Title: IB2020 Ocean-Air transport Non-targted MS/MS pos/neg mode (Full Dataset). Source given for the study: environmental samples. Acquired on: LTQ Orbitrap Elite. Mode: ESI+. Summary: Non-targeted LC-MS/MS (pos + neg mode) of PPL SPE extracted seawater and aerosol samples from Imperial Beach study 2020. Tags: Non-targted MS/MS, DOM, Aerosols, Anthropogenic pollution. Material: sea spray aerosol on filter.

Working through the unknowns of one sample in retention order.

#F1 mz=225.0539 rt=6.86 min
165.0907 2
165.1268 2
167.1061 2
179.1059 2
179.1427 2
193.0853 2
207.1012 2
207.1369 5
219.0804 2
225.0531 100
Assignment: No formula scored well. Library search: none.

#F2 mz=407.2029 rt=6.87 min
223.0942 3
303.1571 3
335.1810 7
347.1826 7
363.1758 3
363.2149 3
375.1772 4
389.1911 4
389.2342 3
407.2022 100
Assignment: Likely formula C20H32O7 ([M+Na]+, ion C20H32NaO7+). (p = 0.78).
Peak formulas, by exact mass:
- 407.2022 precursor
- 389.1911 C20H30NaO6+ loss of H2O
- 375.1772 C19H28NaO6+ loss of CH4O
- 363.1758 C18H28NaO6+ loss of C2H4O
- 347.1826 C18H28NaO5+ loss of C2H4O2
- 335.1810 C17H28NaO5+ loss of C3H4O2
- 303.1571 C18H23O4+ loss of C2H9NaO3
- 223.0942 C10H16NaO4+ loss of C10H16O3

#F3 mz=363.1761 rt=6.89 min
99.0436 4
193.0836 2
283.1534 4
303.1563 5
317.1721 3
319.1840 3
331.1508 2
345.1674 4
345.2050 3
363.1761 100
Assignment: Ion formula probably C18H28NaO6+. This scan alone may not settle the call. (p = 0.79).
Peak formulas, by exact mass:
- 363.1761 precursor
- 331.1508 C17H24NaO5+ loss of CH4O
- 317.1721 C17H26NaO4+ loss of CH2O2
- 303.1563 C16H24NaO4+ loss of C2H4O2
- 283.1534 C15H23O5+ loss of C3H5NaO
- 193.0836 C9H14NaO3+ loss of C9H14O3
- 99.0436 C5H7O2+
